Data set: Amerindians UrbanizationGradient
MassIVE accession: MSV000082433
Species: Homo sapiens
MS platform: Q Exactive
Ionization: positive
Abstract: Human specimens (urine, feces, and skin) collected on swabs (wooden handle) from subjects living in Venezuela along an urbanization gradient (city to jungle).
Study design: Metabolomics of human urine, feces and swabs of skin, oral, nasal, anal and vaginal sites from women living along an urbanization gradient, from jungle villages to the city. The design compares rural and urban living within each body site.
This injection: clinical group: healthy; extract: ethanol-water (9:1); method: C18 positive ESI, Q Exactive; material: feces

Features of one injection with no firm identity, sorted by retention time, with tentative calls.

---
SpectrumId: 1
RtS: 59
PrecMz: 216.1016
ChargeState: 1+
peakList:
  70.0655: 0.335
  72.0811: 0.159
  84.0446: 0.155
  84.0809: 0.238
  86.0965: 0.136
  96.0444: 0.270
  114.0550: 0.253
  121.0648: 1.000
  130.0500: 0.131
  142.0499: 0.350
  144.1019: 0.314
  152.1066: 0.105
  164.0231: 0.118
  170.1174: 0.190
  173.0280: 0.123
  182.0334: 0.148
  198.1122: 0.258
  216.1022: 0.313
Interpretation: C13H14NO2+; most likely C13H13NO2 as [M+H]+. No structure assigned. (p = 0.78).
Fragment ions: 70.0655 C4H8N+; 84.0446 C4H6NO+; 84.0809 C5H10N+; 96.0444 C5H6NO+; 114.0550 C5H8NO2+; 121.0648 C8H9O+; 216.1022 C13H14NO2+ precursor

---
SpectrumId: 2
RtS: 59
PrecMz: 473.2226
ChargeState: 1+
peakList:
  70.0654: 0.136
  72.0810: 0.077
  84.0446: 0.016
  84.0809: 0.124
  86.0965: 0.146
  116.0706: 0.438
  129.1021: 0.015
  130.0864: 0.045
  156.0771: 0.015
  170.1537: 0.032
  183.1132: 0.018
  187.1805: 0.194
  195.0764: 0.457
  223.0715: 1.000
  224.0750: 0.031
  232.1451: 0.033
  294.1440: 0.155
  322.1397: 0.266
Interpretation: Fragments with one fitting formula: 116.0706 C5H10NO2+, 86.0965 C5H12N+, 84.0809 C5H10N+, 72.0810 C4H10N+, 70.0654 C4H8N+. No confident formula. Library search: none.

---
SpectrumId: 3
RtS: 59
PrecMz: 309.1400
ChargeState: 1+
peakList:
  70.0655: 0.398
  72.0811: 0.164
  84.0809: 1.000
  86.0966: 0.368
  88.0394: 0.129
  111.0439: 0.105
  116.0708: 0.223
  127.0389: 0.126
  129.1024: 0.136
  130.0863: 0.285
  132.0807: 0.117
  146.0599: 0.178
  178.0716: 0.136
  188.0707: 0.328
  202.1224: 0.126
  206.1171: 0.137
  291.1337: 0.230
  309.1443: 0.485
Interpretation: Fragments with one fitting formula: 132.0807 C9H10N+, 116.0708 C5H10NO2+, 88.0394 C3H6NO2+, 86.0966 C5H12N+, 84.0809 C5H10N+, 72.0811 C4H10N+, 70.0655 C4H8N+. Often a marker: 86.0966 (leucine or isoleucine immonium), 84.0809 (lysine or pipecolate immonium), 70.0655 (proline immonium); isomers are possible. Tentative formulas, best first: C10H21N4O7+, score 0.13. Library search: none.

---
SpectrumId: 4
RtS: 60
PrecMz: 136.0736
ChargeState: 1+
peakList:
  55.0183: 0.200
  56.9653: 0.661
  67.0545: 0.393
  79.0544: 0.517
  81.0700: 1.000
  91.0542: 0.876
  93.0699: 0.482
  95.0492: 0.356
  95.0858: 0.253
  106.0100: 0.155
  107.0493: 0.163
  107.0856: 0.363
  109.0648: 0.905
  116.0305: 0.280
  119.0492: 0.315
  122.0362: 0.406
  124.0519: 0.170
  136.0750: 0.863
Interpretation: Fragments with one fitting formula: 81.0700 C6H9+, 67.0545 C5H7+, 55.0183 C3H3O+. No confident formula. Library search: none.

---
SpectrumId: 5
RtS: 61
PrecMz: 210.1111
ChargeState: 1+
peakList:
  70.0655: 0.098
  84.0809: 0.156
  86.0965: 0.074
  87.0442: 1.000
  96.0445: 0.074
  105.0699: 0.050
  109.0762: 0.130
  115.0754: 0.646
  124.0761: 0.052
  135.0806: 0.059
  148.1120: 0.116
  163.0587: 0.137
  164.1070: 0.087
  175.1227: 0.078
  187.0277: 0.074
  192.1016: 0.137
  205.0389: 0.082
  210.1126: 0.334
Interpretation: Ion formula probably C11H16NO3+. (p = 0.76).
Fragment ions: 70.0655 C4H8N+; 84.0809 C5H10N+; 86.0965 C5H12N+; 87.0442 C4H7O2+; 96.0445 C5H6NO+; 105.0699 C8H9+; 115.0754 C6H11O2+; 124.0761 C7H10NO+; 135.0806 C9H11O+; 148.1120 C10H14N+; 164.1070 C10H14NO+; 192.1016 C11H14NO2+; 210.1126 C11H16NO3+ precursor

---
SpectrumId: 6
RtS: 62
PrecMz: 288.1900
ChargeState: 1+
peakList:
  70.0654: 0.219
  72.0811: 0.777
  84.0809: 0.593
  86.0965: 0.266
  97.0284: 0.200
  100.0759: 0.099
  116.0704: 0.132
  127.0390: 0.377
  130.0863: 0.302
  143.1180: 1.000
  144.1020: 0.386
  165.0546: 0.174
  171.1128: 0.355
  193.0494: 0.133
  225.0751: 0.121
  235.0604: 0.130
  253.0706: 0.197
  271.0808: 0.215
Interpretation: [M+H]+ of C13H25N3O4; a weak lead is Ala-Val-Val, CC(N)C(=O)NC(C(=O)NC(C(=O)O)C(C)C)C(C)C or something close to it. A better scan would help confirm this. (p = 0.52).
Structure candidates for C13H25N3O4 [M+H]+, most likely first: Ala-Val-Val, CC(N)C(=O)NC(C(=O)NC(C(=O)O)C(C)C)C(C)C (0.52); other (0.48)
Fragment ions: 70.0654 C4H8N+; 72.0811 C4H10N+; 84.0809 C5H10N+; 86.0965 C5H12N+; 97.0284 C5H5O2+; 100.0759 C5H10NO+; 116.0704 C5H10NO2+; 127.0390 C6H7O3+; 130.0863 C6H12NO2+; 143.1180 C7H15N2O+; 144.1020 C7H14NO2+; 171.1128 C8H15N2O2+

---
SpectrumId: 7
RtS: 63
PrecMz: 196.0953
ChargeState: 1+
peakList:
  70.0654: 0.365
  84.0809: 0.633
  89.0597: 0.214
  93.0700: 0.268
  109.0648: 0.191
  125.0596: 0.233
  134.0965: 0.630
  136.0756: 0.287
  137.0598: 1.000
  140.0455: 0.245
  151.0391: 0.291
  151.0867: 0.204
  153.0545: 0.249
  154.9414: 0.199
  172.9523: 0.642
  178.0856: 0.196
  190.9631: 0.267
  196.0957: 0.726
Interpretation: Ion formula probably C10H14NO3+. A better scan would help confirm this. (p = 0.77).
Fragment ions: 70.0654 C4H8N+; 84.0809 C5H10N+; 89.0597 C4H9O2+; 93.0700 C7H9+; 109.0648 C7H9O+; 125.0596 C7H9O2+; 134.0965 C9H12N+; 136.0756 C8H10NO+; 137.0598 C8H9O2+; 151.0391 C8H7O3+; 153.0545 C8H9O3+; 178.0856 C10H12NO2+; 196.0957 C10H14NO3+ precursor

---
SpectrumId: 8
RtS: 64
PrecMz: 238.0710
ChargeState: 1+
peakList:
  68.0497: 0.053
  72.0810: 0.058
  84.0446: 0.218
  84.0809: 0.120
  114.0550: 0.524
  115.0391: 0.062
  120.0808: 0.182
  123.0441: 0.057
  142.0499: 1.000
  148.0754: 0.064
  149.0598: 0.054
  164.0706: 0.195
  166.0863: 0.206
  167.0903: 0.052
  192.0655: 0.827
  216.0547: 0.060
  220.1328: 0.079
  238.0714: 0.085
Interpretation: Tentatively O=C(CN1C(=O)CCC1C(=O)O)c1ccco1 (C11H11NO5, [M+H]+). Class: Carboxylic acids and derivatives. (p = 0.67).
Structure candidates for C11H11NO5 [M+H]+, most likely first: O=C(CN1C(=O)CCC1C(=O)O)c1ccco1 (0.67); other (0.33)
Fragment ions: 68.0497 C4H6N+; 84.0446 C4H6NO+; 114.0550 C5H8NO2+; 115.0391 C5H7O3+; 120.0808 C8H10N+; 123.0441 C7H7O2+; 142.0499 C6H8NO3+; 148.0754 C9H10NO+; 149.0598 C9H9O2+; 164.0706 C9H10NO2+; 166.0863 C9H12NO2+; 192.0655 C10H10NO3+; 238.0714 C11H12NO5+ precursor

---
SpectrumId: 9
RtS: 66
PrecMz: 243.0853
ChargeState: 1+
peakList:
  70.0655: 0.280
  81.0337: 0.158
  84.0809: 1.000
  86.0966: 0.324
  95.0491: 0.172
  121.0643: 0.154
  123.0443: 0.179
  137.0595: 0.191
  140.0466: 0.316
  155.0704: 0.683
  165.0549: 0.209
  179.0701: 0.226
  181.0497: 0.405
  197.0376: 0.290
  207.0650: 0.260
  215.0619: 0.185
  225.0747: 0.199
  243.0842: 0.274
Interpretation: Precursor loses H2O to 225.0747, 2 H2O to 207.0650, CH2O2 + H2O to 179.0701, C6H10O5 to 81.0337. Fragments with one fitting formula: 84.0809 C5H10N+, 70.0655 C4H8N+. Often a marker: 84.0809 (lysine or pipecolate immonium), 70.0655 (proline immonium); isomers are possible. No confident formula. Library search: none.

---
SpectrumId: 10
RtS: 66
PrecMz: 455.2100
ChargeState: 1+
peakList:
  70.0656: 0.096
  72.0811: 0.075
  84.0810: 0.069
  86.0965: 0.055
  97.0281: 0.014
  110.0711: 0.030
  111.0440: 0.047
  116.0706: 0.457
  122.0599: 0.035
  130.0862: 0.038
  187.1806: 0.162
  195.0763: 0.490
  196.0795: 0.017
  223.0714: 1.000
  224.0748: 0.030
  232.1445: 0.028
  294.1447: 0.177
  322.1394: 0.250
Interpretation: Fragments with one fitting formula: 116.0706 C5H10NO2+, 86.0965 C5H12N+, 84.0810 C5H10N+, 72.0811 C4H10N+, 70.0656 C4H8N+. No confident formula. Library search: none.

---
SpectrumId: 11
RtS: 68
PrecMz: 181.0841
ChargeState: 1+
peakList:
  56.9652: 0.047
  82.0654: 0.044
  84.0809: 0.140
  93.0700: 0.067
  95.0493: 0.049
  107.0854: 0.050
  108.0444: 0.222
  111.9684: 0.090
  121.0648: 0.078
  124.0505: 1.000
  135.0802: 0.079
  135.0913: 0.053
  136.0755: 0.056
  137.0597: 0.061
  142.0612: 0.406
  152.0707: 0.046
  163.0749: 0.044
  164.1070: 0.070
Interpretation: Fragments with one fitting formula: 135.0913 C8H11N2+, 93.0700 C7H9+. No confident formula. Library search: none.

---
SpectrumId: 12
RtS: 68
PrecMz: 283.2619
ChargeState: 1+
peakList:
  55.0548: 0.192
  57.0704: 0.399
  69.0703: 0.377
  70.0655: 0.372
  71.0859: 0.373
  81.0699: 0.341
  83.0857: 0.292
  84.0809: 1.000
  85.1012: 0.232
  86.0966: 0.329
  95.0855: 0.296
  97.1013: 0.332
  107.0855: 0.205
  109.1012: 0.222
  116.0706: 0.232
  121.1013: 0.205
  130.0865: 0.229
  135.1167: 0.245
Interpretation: Fragments with one fitting formula: 109.1012 C8H13+, 97.1013 C7H13+, 95.0855 C7H11+, 85.1012 C6H13+, 83.0857 C6H11+, 81.0699 C6H9+, 71.0859 C5H11+, 70.0655 C4H8N+, 69.0703 C5H9+, 57.0704 C4H9+, 55.0548 C4H7+. Often a marker: 70.0655 (proline immonium); isomers are possible. No confident formula. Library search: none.

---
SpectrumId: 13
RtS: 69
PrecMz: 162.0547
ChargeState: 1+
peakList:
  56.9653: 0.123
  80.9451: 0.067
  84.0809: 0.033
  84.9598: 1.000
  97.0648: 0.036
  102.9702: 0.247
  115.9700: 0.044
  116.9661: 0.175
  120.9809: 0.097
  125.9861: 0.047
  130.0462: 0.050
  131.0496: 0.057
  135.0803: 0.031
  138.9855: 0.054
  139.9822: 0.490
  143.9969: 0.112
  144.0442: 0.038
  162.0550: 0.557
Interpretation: Likely magnesium adduct ion: MgC3H12N3OS+. (p = 0.56)

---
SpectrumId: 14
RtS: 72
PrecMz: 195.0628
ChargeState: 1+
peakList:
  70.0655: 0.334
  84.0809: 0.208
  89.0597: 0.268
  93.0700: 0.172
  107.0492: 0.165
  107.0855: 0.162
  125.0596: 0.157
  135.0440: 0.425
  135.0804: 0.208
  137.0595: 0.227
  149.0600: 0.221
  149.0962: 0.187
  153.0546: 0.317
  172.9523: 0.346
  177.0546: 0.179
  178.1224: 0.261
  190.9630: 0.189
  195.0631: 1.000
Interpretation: Fragments with one fitting formula: 93.0700 C7H9+, 89.0597 C4H9O2+. Often a marker: 89.0597 (polyethylene glycol unit); isomers are possible. No confident formula. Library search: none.

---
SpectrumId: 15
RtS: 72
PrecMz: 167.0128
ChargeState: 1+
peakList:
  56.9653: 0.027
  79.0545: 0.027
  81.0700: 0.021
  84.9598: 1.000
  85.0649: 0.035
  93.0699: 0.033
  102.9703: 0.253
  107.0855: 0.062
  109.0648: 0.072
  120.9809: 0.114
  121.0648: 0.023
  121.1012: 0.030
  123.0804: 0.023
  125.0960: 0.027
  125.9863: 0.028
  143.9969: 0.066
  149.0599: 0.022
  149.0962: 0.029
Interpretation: Reads as inorganic or metal-containing ion. (p = 0.80)

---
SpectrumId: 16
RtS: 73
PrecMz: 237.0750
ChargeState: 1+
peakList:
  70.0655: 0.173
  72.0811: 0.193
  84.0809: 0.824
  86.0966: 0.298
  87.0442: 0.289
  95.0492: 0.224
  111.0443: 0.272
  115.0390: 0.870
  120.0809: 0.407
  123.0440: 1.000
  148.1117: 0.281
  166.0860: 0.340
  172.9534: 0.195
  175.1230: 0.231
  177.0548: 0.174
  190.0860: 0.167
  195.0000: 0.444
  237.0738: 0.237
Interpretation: Precursor loses C2H4O2 to 177.0548. Fragments with one fitting formula: 115.0390 C5H7O3+, 87.0442 C4H7O2+, 86.0966 C5H12N+, 84.0809 C5H10N+, 72.0811 C4H10N+, 70.0655 C4H8N+. Often a marker: 86.0966 (leucine or isoleucine immonium), 84.0809 (lysine or pipecolate immonium), 70.0655 (proline immonium); isomers are possible. No confident formula. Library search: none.

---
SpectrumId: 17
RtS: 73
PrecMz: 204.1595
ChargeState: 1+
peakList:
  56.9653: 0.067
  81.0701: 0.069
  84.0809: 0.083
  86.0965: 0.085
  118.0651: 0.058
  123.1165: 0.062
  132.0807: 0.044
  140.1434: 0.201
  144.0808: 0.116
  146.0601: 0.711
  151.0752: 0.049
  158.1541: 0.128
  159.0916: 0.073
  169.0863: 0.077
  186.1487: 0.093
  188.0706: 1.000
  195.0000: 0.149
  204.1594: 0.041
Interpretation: Ion formula C10H22NO3+; adduct and structure open. A better scan would help confirm this. Some main peaks are unassigned, so the spectrum may be mixed.

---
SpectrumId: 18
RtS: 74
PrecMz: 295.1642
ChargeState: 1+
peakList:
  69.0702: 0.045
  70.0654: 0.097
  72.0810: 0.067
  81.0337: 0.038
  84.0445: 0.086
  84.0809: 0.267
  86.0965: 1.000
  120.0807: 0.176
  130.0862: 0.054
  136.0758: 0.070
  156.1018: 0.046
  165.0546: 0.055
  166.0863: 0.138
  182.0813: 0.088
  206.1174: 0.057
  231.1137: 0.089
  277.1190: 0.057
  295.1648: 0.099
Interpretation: [M+H]+ of C15H22N2O4; a weak lead is H-Leu-Tyr-OH, CC(C)CC(N)C(=O)NC(Cc1ccc(O)cc1)C(=O)O or something close to it. Class: Carboxylic acids and derivatives. (p = 0.53).
Structure candidates for C15H22N2O4 [M+H]+, most likely first: H-Leu-Tyr-OH, CC(C)CC(N)C(=O)NC(Cc1ccc(O)cc1)C(=O)O (0.53); Ile-Tyr, CCC(C)C(N)C(=O)NC(Cc1ccc(O)cc1)C(=O)O (0.11); other (0.36)
Fragment ions: 69.0702 C5H9+; 70.0654 C4H8N+; 72.0810 C4H10N+; 84.0445 C4H6NO+; 84.0809 C5H10N+; 86.0965 C5H12N+; 120.0807 C8H10N+; 130.0862 C6H12NO2+; 136.0758 C8H10NO+; 156.1018 C8H14NO2+; 165.0546 C9H9O3+; 166.0863 C9H12NO2+; 182.0813 C9H12NO3+; 206.1174 C12H16NO2+; 231.1137 C13H15N2O2+; 295.1648 C15H23N2O4+ precursor

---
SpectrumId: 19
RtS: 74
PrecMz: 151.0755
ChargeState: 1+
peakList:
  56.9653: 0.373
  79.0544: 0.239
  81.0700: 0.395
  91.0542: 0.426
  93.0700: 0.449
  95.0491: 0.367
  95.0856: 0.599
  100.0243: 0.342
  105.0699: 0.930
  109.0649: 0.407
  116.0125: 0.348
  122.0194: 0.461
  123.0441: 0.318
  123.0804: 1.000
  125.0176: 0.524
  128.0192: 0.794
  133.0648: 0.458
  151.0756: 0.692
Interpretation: Precursor loses H2O to 133.0648, CO to 123.0804, CH2O2 to 105.0699, C2H4O2 to 91.0542. Fragments with one fitting formula: 105.0699 C8H9+, 95.0856 C7H11+, 93.0700 C7H9+, 91.0542 C7H7+, 81.0700 C6H9+, 79.0544 C6H7+. Often a marker: 91.0542 (benzyl or tropylium); isomers are possible. No confident formula. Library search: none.

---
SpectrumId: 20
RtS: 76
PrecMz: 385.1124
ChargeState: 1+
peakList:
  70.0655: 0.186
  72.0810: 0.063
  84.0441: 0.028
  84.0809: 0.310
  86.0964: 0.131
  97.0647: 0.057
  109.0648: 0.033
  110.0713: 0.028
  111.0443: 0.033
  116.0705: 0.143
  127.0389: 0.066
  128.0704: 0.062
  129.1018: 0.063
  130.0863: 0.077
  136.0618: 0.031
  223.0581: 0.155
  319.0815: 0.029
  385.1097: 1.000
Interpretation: Precursor loses C6H10O5 to 223.0581. Fragments with one fitting formula: 116.0705 C5H10NO2+, 86.0964 C5H12N+, 84.0809 C5H10N+, 84.0441 C4H6NO+, 72.0810 C4H10N+, 70.0655 C4H8N+. Often a marker: 86.0964 (leucine or isoleucine immonium), 84.0809 (lysine or pipecolate immonium), 70.0655 (proline immonium); isomers are possible. No confident formula. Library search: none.

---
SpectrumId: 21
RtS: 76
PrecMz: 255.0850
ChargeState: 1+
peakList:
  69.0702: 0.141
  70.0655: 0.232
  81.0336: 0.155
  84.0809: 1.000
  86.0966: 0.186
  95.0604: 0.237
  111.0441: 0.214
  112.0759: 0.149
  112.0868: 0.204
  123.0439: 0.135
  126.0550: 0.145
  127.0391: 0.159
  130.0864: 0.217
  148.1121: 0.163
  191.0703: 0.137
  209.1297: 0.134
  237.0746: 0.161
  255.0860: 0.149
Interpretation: Precursor loses H2O to 237.0746, CH2O2 + H2O to 191.0703, C5H8O4 to 123.0439. Fragments with one fitting formula: 95.0604 C5H7N2+, 84.0809 C5H10N+, 70.0655 C4H8N+, 69.0702 C5H9+. Often a marker: 84.0809 (lysine or pipecolate immonium), 70.0655 (proline immonium); isomers are possible. Tentative formulas, best first: C6H16N4O5P+, score 0.48. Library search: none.

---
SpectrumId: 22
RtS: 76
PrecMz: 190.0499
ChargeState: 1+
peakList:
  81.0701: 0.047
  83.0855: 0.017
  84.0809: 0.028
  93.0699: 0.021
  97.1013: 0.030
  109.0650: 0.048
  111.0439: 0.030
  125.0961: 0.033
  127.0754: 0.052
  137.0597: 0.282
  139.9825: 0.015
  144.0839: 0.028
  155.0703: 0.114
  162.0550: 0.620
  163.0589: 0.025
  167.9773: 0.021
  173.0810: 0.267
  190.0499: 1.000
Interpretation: Tentatively Kynurenic acid, O=C(O)c1cc(=O)c2ccccc2[nH]1 (C10H7NO3, [M+H]+).

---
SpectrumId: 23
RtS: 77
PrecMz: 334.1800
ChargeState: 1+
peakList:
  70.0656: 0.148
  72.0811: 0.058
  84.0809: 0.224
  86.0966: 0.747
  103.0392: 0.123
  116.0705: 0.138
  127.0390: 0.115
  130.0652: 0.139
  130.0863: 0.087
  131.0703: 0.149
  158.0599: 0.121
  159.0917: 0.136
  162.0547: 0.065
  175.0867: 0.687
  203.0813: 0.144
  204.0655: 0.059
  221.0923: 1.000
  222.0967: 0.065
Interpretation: Fragments with one fitting formula: 159.0917 C10H11N2+, 130.0652 C9H8N+, 116.0705 C5H10NO2+, 103.0392 C4H7O3+, 86.0966 C5H12N+, 84.0809 C5H10N+, 72.0811 C4H10N+, 70.0656 C4H8N+. Often a marker: 86.0966 (leucine or isoleucine immonium), 84.0809 (lysine or pipecolate immonium); isomers are possible. No confident formula. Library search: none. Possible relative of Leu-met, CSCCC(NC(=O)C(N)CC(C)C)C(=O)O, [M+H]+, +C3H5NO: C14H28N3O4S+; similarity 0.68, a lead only.

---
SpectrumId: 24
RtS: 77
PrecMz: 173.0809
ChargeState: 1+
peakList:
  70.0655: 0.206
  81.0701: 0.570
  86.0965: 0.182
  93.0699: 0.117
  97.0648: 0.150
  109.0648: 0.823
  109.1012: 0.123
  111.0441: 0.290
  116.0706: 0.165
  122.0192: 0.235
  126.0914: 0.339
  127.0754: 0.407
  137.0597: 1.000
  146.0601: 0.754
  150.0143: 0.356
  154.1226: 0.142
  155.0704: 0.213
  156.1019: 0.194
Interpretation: Precursor loses H2O to 155.0704, 2 H2O to 137.0597, CH2O2 to 127.0754, CH2O2 + H2O to 109.0648. Fragments with one fitting formula: 116.0706 C5H10NO2+, 93.0699 C7H9+, 81.0701 C6H9+, 70.0655 C4H8N+. Often a marker: 70.0655 (proline immonium); isomers are possible. No confident formula. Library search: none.

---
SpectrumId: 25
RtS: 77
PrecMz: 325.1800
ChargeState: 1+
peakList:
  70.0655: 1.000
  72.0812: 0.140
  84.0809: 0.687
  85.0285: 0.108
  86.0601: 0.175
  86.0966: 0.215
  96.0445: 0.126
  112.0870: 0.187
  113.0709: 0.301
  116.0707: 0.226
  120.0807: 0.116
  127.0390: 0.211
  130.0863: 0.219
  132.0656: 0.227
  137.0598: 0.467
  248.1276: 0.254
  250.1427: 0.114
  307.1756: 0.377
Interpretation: Fragments with one fitting formula: 132.0656 C5H10NO3+, 120.0807 C8H10N+, 116.0707 C5H10NO2+, 113.0709 C5H9N2O+, 86.0966 C5H12N+, 86.0601 C4H8NO+, 85.0285 C4H5O2+, 84.0809 C5H10N+, 72.0812 C4H10N+, 70.0655 C4H8N+. Often a marker: 86.0966 (leucine or isoleucine immonium), 84.0809 (lysine or pipecolate immonium), 70.0655 (proline immonium); isomers are possible. No confident formula. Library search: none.
